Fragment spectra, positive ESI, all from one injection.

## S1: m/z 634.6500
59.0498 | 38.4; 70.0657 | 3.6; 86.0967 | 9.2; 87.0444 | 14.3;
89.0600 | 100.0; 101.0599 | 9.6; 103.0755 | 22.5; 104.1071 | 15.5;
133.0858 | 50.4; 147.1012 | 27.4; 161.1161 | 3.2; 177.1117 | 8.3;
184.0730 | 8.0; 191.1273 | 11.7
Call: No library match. Formula: undetermined. Fragments with one fitting formula: 104.1071 C5H14NO+, 89.0600 C4H9O2+, 87.0444 C4H7O2+, 86.0967 C5H12N+, 59.0498 C3H7O+. Commonly read as 104.1071 (choline), 89.0600 (polyethylene glycol unit), though other structures fit. Retention time: 271 s.

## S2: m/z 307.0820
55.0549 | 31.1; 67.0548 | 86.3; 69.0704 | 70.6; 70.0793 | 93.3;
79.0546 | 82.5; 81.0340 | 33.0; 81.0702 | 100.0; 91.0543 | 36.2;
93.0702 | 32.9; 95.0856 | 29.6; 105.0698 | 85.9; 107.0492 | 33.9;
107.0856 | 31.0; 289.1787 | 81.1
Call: Best ion formula, uncertain: C16H11N4O3+. The call may need more than this one scan. Retention time: 272 s.

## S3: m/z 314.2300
55.0548 | 11.2 "C4H7+"; 67.0548 | 21.0 "C5H7+"; 69.0704 | 23.4 "C5H9+"; 81.0704 | 27.4 "C6H9+";
85.0288 | 37.0 "C4H5O2+"; 86.0966 | 11.2 "C5H12N+"; 91.0545 | 23.2 "C7H7+"; 93.0702 | 12.0 "C7H9+";
95.0859 | 27.8 "C7H11+"; 222.1853 | 44.1 "C14H24NO+"; 250.1796 | 27.6 "C15H24NO2+"; 268.1899 | 100.0 "C15H26NO3+";
296.1853 | 58.3; 314.2312 | 19.5 "C17H32NO4+ (precursor)"
Call: Best ion formula, uncertain: C17H32NO4+. A better scan would help confirm this. Confidence 0.75. Retention time: 270 s.

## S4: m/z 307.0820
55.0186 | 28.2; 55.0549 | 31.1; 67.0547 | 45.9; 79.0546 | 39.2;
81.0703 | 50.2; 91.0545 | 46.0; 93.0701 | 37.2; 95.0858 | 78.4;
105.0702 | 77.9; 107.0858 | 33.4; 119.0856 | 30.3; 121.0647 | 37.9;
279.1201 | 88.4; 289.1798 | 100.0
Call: Best ion formula, uncertain: C16H11N4O3+. The call may need more than this one scan. Retention time: 270 s.

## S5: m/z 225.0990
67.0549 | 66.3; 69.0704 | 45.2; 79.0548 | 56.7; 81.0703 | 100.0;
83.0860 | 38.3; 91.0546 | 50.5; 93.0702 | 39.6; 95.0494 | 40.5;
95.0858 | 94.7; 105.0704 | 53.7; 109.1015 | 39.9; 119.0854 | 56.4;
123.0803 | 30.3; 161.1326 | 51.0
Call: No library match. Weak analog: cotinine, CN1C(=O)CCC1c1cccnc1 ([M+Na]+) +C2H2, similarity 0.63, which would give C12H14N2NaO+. Candidate ion formulas, none certain: C9H13N4O3+ 0.08. Fragments with one fitting formula: 109.1015 C8H13+, 105.0704 C8H9+, 95.0858 C7H11+, 93.0702 C7H9+, 91.0546 C7H7+, 83.0860 C6H11+, 81.0703 C6H9+, 79.0548 C6H7+, 69.0704 C5H9+, 67.0549 C5H7+. Commonly read as 91.0546 (benzyl or tropylium), though other structures fit. Retention time: 272 s.

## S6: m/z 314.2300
60.0814 | 9.7 "C3H10N+"; 67.0548 | 3.2; 69.0704 | 9.4 "C5H9+"; 81.0704 | 4.6 "C6H9+";
85.0288 | 100.0 "C4H5O2+"; 95.0859 | 4.2 "C7H11+"; 109.1013 | 5.7 "C8H13+"; 153.1272 | 7.4 "C10H17O+";
222.1847 | 4.6 "C14H24NO+"; 250.1803 | 3.9; 255.1584 | 7.9 "C14H23O4+"; 268.1901 | 13.2 "C15H26NO3+";
296.1844 | 6.1; 314.2314 | 54.2 "C17H32NO4+ (precursor)"
Call: Best ion formula, uncertain: C17H32NO4+. Confidence 0.76. Retention time: 272 s.

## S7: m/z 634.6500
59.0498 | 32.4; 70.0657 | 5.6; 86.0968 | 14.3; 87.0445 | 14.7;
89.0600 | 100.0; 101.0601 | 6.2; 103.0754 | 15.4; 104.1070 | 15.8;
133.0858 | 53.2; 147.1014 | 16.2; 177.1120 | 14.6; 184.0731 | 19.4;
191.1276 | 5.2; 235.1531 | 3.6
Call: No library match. Formula: undetermined. Fragments with one fitting formula: 104.1070 C5H14NO+, 89.0600 C4H9O2+, 87.0445 C4H7O2+, 86.0968 C5H12N+, 70.0657 C4H8N+, 59.0498 C3H7O+. Commonly read as 104.1070 (choline), 89.0600 (polyethylene glycol unit), though other structures fit. Retention time: 272 s.

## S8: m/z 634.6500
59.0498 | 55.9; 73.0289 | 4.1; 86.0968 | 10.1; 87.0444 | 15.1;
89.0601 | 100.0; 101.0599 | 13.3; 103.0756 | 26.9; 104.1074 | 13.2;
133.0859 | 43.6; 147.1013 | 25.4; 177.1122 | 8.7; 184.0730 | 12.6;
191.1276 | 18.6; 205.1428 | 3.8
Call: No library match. Formula: undetermined. Fragments with one fitting formula: 104.1074 C5H14NO+, 89.0601 C4H9O2+, 87.0444 C4H7O2+, 86.0968 C5H12N+, 59.0498 C3H7O+. Commonly read as 89.0601 (polyethylene glycol unit), though other structures fit. Retention time: 269 s.

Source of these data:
Organism or sample type: Papio
Instrument: Q Exactive
Preparation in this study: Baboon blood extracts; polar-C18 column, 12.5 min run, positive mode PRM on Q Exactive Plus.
Material: blood
Method: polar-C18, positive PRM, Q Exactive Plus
Dataset: Massive UTEP BB Pos PRM 04192019
Accession: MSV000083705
